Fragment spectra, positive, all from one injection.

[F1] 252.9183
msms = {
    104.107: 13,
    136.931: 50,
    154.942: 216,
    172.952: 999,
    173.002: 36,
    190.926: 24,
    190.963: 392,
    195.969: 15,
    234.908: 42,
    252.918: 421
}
Reads as inorganic or metal-containing ion. Estimated probability 0.80. RT 239 s.

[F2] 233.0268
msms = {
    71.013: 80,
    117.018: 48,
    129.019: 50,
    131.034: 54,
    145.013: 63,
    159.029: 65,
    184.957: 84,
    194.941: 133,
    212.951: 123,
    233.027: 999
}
Low-mass fragments fit 131.034 C5H7O4+, 71.013 C3H3O2+. RT 195 s.

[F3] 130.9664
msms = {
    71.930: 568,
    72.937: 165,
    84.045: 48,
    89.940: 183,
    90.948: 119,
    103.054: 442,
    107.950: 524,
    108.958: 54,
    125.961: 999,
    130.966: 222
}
Reads as inorganic or metal-containing ion. Estimated probability 0.80. RT 204 s.

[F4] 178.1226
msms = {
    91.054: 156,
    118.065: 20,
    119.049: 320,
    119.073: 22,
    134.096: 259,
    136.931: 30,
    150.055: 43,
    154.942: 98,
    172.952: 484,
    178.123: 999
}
Ion formula probably C11H16NO+. Estimated probability 0.89. RT 246 s.
Fragment ions: 91.054: C7H7+; 118.065: C8H8N+; 119.049: C8H7O+; 134.096: C9H12N+; 178.123: C11H16NO+ precursor
Chance of each structure for C11H16NO [M]+: trimethyl(phenacyl)azanium, C[N+](C)(C)CC(=O)c1ccccc1 10%; (2-formylphenyl)methyl-trimethylazanium, C[N+](C)(C)Cc1ccccc1C=O 8%; [(E)-2-(4-hydroxyphenyl)ethenyl]-trimethylazanium, C[N+](C)(C)C=Cc1ccc(O)cc1 8%; trimethyl-(4-methylbenzoyl)azanium, Cc1ccc(C(=O)[N+](C)(C)C)cc1 4%; other 70%

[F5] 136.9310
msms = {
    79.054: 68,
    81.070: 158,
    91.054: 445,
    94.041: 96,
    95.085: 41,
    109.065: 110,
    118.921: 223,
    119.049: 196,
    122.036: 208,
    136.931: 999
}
Mass differences fit H2O to 118.921. RT 245 s.

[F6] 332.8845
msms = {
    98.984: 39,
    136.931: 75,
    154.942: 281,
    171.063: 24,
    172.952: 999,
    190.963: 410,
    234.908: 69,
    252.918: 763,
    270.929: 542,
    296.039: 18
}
Reads as inorganic or metal-containing ion. Estimated probability 0.80. RT 238 s.

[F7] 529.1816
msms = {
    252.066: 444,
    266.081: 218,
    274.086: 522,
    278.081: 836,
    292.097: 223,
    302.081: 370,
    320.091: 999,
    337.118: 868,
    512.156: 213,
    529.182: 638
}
Mass differences fit NH3 to 512.156. Candidate ion formulas, none certain: C26H29N2O10+ 0.83. If right, neutral C26H28N2O10, [M+H]+. Under C26H29N2O10+: fragments: 512.156 C26H26NO10+, 337.118 C19H17N2O4+, 320.091 C19H14NO4+, 302.081 C19H12NO3+, 292.097 C18H14NO3+, 278.081 C17H12NO3+, 274.086 C18H12NO2+, 266.081 C16H12NO3+, 252.066 C15H10NO3+. RT 199 s.

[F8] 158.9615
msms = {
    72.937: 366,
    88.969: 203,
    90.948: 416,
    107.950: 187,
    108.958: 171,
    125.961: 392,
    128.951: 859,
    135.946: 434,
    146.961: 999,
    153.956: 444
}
Reads as inorganic or metal-containing ion. Estimated probability 0.80. RT 185 s.

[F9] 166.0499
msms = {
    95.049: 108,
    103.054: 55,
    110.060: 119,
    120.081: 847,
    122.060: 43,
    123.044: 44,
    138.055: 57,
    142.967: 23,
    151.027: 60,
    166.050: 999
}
Likely formula C8H7NO3 ([M+H]+, ion C8H8NO3+). RT 188 s.

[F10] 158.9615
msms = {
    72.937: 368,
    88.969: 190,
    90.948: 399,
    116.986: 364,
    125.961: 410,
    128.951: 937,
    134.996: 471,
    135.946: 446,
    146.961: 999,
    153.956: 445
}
Reads as inorganic or metal-containing ion. Estimated probability 0.80. RT 213 s.

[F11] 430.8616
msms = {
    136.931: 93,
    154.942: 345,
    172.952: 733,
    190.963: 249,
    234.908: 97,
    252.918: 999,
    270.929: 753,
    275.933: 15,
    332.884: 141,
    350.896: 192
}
Reads as inorganic or metal-containing ion. Estimated probability 0.80. RT 239 s.

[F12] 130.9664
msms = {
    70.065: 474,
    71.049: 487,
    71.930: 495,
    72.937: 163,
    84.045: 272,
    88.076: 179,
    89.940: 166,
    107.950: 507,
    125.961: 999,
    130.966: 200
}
Reads as inorganic or metal-containing ion. Estimated probability 0.80. RT 184 s.

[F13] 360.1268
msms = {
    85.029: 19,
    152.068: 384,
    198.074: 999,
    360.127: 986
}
Ion formula probably C13H23NNaO9+. This ion alone may not settle the call. Estimated probability 0.52. RT 205 s.
Fragment ions: 152.068: C6H11NNaO2+; 198.074: C7H13NNaO4+; 360.127: C13H23NNaO9+ precursor

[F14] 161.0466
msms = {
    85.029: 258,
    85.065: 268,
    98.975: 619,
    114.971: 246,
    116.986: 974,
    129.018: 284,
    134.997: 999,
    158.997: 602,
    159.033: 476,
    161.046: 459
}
Low-mass fragments fit 85.065 C5H9O+, 85.029 C4H5O2+. RT 210 s.

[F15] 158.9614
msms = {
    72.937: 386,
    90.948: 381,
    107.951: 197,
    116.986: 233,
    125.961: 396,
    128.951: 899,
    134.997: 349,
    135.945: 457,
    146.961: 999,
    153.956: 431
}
Reads as inorganic or metal-containing ion. Estimated probability 0.80. RT 203 s.

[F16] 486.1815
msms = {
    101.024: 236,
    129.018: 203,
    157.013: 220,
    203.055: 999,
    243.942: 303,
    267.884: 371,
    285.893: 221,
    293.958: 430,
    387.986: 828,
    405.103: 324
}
Likely formula C18H28O14 ([M+NH4]+, ion C18H32NO14+). Much of the strong signal is not assigned to this ion. RT 235 s.

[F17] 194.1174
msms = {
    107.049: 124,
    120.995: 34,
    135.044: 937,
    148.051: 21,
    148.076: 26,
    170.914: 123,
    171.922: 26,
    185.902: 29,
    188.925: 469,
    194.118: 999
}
Tentatively (4-carboxyphenyl)methyl-trimethylazanium, C[N+](C)(C)Cc1ccc(C(=O)O)cc1 (C11H16NO2, [M]+). Estimated probability 0.52. RT 243 s.
Fragment ions: 107.049: C7H7O+; 135.044: C8H7O2+; 194.118: C11H16NO2+ precursor
Chance of each structure for C11H16NO2 [M]+: (4-carboxyphenyl)methyl-trimethylazanium, C[N+](C)(C)Cc1ccc(C(=O)O)cc1 52%; (3-carboxyphenyl)methyl-trimethylazanium, C[N+](C)(C)Cc1cccc(C(=O)O)c1 3%; other 45%

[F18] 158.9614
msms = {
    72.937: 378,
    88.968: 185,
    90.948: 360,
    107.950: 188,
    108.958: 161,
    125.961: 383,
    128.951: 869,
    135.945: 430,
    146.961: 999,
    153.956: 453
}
Reads as inorganic or metal-containing ion. Estimated probability 0.80. RT 231 s.

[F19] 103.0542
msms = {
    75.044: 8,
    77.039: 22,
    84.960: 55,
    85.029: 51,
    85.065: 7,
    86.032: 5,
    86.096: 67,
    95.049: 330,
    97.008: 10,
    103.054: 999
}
Low-mass fragments fit 77.039 C6H5+. RT 227 s.

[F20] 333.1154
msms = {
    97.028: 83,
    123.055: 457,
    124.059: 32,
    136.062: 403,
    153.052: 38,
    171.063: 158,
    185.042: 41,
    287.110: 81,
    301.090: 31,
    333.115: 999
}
Likely formula C12H22O9 ([M+Na]+, ion C12H22NaO9+). RT 230 s.

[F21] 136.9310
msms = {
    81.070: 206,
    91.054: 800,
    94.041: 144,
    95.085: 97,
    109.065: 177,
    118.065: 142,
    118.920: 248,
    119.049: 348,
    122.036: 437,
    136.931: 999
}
Mass differences fit H2O to 118.920. RT 236 s.

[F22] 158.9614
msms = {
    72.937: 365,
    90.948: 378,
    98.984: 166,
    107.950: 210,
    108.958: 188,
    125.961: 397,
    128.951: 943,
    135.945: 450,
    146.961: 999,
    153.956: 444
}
Reads as inorganic or metal-containing ion. Estimated probability 0.80. RT 250 s.

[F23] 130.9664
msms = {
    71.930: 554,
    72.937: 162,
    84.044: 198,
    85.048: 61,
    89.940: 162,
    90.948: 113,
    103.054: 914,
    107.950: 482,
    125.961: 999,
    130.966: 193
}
Likely iron adduct ion: FeC2H5NO2+. Estimated probability 0.97. RT 223 s.

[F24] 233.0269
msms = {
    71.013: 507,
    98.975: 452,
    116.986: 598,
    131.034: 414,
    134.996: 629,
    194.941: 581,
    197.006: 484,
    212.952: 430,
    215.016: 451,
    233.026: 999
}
Mass differences fit H2O to 215.016, 2 H2O to 197.006. Low-mass fragments fit 71.013 C3H3O2+. RT 215 s.

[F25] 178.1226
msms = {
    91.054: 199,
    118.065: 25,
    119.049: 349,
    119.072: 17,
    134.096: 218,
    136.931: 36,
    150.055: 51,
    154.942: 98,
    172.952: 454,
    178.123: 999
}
Composition C11H16NO+; not identified further. Estimated probability 1.00. RT 236 s.
Fragment ions: 91.054: C7H7+; 118.065: C8H8N+; 119.049: C8H7O+; 134.096: C9H12N+; 178.123: C11H16NO+ precursor
Chance of each structure: Phenmetrazine, CC1NCCOC1c1ccccc1 as [M+H]+ 17%; [(E)-2-(4-hydroxyphenyl)ethenyl]-trimethylazanium, C[N+](C)(C)C=Cc1ccc(O)cc1 as [M]+ 3%; other 80%

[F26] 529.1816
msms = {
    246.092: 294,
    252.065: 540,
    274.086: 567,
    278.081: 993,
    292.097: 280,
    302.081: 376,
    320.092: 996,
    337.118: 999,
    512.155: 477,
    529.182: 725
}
Mass differences fit NH3 to 512.155. Candidate ion formulas, none certain: C26H29N2O10+ 0.83. Under C26H29N2O10+: fragments: 512.155 C26H26NO10+, 337.118 C19H17N2O4+, 320.092 C19H14NO4+, 302.081 C19H12NO3+, 292.097 C18H14NO3+, 278.081 C17H12NO3+, 274.086 C18H12NO2+, 252.065 C15H10NO3+, 246.092 C17H12NO+. RT 209 s.

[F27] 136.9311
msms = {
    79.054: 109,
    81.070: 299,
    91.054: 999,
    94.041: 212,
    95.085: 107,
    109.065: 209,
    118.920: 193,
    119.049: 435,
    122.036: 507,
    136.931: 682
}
Mass differences fit H2O to 118.920. RT 254 s.

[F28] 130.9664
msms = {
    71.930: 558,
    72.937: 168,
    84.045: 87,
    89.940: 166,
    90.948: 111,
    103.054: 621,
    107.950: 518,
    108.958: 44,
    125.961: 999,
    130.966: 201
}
Reads as inorganic or metal-containing ion. Estimated probability 0.80. RT 213 s.

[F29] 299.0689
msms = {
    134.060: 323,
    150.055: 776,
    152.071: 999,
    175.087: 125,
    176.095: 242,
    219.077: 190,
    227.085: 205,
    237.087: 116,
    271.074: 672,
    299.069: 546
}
Mass differences fit CO to 271.074. Low-mass fragments fit 152.071 C8H10NO2+. Candidate ion formulas, none certain: C12H15N2O5S+ 0.30. RT 238 s.

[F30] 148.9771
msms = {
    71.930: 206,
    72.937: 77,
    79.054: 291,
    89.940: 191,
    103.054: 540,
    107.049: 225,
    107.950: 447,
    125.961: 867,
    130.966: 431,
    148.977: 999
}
Likely iron adduct ion: FeC2H7NO3+. Estimated probability 0.97. RT 200 s.

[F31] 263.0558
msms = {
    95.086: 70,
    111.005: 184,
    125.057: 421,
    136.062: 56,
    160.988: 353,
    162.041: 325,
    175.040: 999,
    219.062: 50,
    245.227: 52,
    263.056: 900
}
Ion formula probably C8H16NaO6S+. Estimated probability 0.70. RT 206 s.
Fragment ions: 95.086: C7H11+; 111.005: C3H4NaO3+; 125.057: C5H10NaO2+; 160.988: C3H6NaO4S+; 175.040: C5H12NaO3S+; 263.056: C8H16NaO6S+ precursor

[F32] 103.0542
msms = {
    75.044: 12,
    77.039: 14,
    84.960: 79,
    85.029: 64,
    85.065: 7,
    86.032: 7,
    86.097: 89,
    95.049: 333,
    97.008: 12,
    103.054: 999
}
Unassigned. RT 208 s.

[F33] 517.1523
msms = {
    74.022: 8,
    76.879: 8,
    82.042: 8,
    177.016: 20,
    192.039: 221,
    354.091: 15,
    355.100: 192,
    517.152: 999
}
[M+Na]+ of C20H30O14; a weak lead is COc1cc(OC2OC(CO)C(O)C(O)C2O)cc(OC)c1OC1OC(CO)C(O)C(O)C1O or something close to it. Class: Organooxygen compounds. Estimated probability 0.67. RT 216 s.
Fragment ions: 177.016: C7H6NaO4+; 192.039: C8H9NaO4+•; 355.100: C14H20NaO9+; 517.152: C20H30NaO14+ precursor
Chance of each structure for C20H30O14 [M+Na]+: COc1cc(OC2OC(CO)C(O)C(O)C2O)cc(OC)c1OC1OC(CO)C(O)C(O)C1O 67%; other 33%

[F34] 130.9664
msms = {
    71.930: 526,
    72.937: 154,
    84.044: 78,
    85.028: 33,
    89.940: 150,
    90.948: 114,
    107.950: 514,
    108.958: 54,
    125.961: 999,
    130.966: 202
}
Reads as inorganic or metal-containing ion. Estimated probability 0.80. RT 251 s.

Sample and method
Sample origin: Solanum lycopersicum
Acquired on: Q Exactive
Material: Seedling
Extract: methanol-water (1:1)
Time: 2 days post planting
Method: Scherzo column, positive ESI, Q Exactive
Study: Tomato Endophyte Positive Mode
